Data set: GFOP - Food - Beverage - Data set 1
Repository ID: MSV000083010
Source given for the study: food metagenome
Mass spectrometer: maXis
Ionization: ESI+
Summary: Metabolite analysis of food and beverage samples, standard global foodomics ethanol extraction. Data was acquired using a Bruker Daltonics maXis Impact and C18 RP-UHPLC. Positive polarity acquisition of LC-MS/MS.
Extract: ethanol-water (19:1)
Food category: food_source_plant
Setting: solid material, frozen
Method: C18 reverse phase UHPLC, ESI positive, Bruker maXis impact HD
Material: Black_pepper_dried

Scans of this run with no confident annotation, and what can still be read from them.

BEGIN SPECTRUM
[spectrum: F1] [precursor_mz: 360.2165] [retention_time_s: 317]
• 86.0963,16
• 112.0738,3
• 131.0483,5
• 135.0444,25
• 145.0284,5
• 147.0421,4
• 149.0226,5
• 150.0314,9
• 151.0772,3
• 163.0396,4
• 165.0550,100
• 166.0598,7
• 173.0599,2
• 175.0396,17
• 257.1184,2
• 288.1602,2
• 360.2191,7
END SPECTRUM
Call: The ion is C21H30NO4+. This scan alone may not settle the call. (p = 0.98).
Assigned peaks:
  m/z 360.2191 C21H30NO4+ precursor
  m/z 165.0550 C9H9O3+
  m/z 149.0226 C8H5O3+
  m/z 145.0284 C9H5O2+
  m/z 131.0483 C9H7O+
  m/z 86.0963 C5H12N+

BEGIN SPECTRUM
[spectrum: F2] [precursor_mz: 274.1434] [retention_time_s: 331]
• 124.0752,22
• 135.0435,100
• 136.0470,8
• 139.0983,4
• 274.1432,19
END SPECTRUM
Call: Likely Piperamide-C5:1, O=C(C=CCCc1ccc2c(c1)OCO2)N1CCCC1 (C16H19NO3, [M+H]+). Likely class: Benzodioxoles. (p = 0.71).
Candidates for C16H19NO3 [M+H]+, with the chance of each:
  Piperamide-C5:1, O=C(C=CCCc1ccc2c(c1)OCO2)N1CCCC1: 71%
  none of these: 29%
Assigned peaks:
  m/z 274.1432 C16H20NO3+ precursor
  m/z 124.0752 C7H10NO+ (*C=CC(=O)N1CCCC1)

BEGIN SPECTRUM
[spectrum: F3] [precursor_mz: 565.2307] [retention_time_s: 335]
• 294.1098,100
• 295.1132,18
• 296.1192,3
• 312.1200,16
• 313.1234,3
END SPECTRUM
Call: Ion formula probably C32H34N2NaO6+. (p = 0.88).
Assigned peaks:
  m/z 312.1200 C16H19NNaO4+
  m/z 294.1098 C16H17NNaO3+

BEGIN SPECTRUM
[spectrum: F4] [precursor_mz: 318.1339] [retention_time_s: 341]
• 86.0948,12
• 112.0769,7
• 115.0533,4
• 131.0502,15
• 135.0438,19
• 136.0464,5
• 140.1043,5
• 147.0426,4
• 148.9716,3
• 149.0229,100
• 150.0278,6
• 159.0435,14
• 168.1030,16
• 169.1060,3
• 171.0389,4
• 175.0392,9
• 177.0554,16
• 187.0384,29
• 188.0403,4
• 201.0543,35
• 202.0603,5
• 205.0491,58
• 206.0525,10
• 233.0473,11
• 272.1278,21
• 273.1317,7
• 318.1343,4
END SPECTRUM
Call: [M+H]+ of C17H19NO5; best candidate, uncertain: Piperodione, O=C(CCC(=O)c1ccc2c(c1)OCO2)C(=O)N1CCCCC1. (p = 0.55).
Candidates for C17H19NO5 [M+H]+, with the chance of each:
  Piperodione, O=C(CCC(=O)c1ccc2c(c1)OCO2)C(=O)N1CCCCC1: 55%
  CC(C)C(NC(=O)C=CC=Cc1ccc2c(c1)OCO2)C(=O)O: 3%
  none of these: 42%
Assigned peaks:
  m/z 318.1343 C17H20NO5+ precursor
  m/z 272.1278 C16H18NO3+ loss of CH2O2
  m/z 205.0491 C11H9O4+
  m/z 201.0543 C12H9O3+
  m/z 187.0384 C11H7O3+
  m/z 175.0392 C10H7O3+
  m/z 159.0435 C10H7O2+
  m/z 149.0229 C8H5O3+

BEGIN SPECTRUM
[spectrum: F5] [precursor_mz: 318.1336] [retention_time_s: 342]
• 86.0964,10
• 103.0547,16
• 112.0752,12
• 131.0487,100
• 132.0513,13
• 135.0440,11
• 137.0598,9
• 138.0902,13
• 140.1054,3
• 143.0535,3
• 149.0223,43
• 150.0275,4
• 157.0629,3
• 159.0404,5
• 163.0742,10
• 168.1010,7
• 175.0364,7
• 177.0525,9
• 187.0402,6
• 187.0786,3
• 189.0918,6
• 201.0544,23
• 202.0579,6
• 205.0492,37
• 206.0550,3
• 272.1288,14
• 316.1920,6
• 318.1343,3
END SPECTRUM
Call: [M+H]+ of C17H19NO5; best candidate, uncertain: Piperodione, O=C(CCC(=O)c1ccc2c(c1)OCO2)C(=O)N1CCCCC1. (p = 0.52).
Candidates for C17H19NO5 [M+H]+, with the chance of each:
  Piperodione, O=C(CCC(=O)c1ccc2c(c1)OCO2)C(=O)N1CCCCC1: 52%
  CC(C)C(NC(=O)C=CC=Cc1ccc2c(c1)OCO2)C(=O)O: 3%
  none of these: 45%
Assigned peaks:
  m/z 318.1343 C17H20NO5+ precursor
  m/z 205.0492 C11H9O4+
  m/z 201.0544 C12H9O3+
  m/z 168.1010 C9H14NO2+
  m/z 163.0742 C10H11O2+
  m/z 149.0223 C8H5O3+
  m/z 138.0902 C8H12NO+
  m/z 137.0598 C8H9O2+
  m/z 131.0487 C9H7O+
  m/z 112.0752 C6H10NO+
  m/z 103.0547 C8H7+
  m/z 86.0964 C5H12N+

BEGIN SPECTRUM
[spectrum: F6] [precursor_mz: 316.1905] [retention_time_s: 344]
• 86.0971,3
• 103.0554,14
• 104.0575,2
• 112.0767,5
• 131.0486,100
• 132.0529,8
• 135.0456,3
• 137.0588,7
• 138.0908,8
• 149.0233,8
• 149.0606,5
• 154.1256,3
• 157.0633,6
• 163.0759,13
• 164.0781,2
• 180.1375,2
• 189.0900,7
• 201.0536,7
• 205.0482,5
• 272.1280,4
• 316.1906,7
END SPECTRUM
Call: The ion is C19H26NO3+. Likely class: Phenols. This scan alone may not settle the call. (p = 0.97).
Assigned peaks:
  m/z 316.1906 C19H26NO3+ precursor
  m/z 272.1280 C16H18NO3+ loss of C3H8
  m/z 201.0536 C12H9O3+
  m/z 189.0900 C12H13O2+
  m/z 163.0759 C10H11O2+
  m/z 149.0233 C8H5O3+
  m/z 138.0908 C8H12NO+
  m/z 137.0588 C8H9O2+
  m/z 131.0486 C9H7O+

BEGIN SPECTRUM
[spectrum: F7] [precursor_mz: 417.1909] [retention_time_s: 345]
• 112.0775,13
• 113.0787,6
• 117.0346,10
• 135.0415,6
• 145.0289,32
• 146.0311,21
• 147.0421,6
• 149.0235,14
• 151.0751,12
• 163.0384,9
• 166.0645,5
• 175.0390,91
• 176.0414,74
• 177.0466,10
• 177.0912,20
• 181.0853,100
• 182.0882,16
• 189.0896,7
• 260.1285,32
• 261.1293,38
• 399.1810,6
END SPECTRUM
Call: Likely formula C23H28O7 ([M+H]+, ion C23H29O7+). Likely class: Furanoid lignans. This scan alone may not settle the call. (p = 0.93).
Candidates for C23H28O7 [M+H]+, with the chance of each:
  COc1ccc(CC2COC(=O)C2Cc2cc(OC)c(OC)c(OC)c2)cc1OC: 48%
  none of these: 52%
Assigned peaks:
  m/z 189.0896 C12H13O2+
  m/z 181.0853 C10H13O3+
  m/z 177.0912 C11H13O2+
  m/z 175.0390 C10H7O3+
  m/z 163.0384 C9H7O3+
  m/z 151.0751 C9H11O2+
  m/z 149.0235 C8H5O3+
  m/z 145.0289 C9H5O2+

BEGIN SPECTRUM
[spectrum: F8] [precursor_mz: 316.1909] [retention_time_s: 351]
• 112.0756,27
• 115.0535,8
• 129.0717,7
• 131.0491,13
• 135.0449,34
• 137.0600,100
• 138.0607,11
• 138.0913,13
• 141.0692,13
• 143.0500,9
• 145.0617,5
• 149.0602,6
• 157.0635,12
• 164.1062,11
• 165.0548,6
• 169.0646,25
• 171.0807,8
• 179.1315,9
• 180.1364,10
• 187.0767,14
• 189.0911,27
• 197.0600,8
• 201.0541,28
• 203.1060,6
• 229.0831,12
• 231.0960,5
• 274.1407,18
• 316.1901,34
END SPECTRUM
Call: Likely formula C19H25NO3 ([M+H]+, ion C19H26NO3+). (p = 0.87).
Assigned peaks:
  m/z 316.1901 C19H26NO3+ precursor
  m/z 203.1060 C13H15O2+
  m/z 201.0541 C12H9O3+
  m/z 189.0911 C12H13O2+
  m/z 171.0807 C12H11O+
  m/z 169.0646 C12H9O+
  m/z 165.0548 C9H9O3+
  m/z 164.1062 C10H14NO+
  m/z 157.0635 C11H9O+
  m/z 149.0602 C9H9O2+
  m/z 141.0692 C11H9+
  m/z 138.0913 C8H12NO+
  m/z 137.0600 C8H9O2+
  m/z 131.0491 C9H7O+
  m/z 115.0535 C9H7+
  m/z 112.0756 C6H10NO+
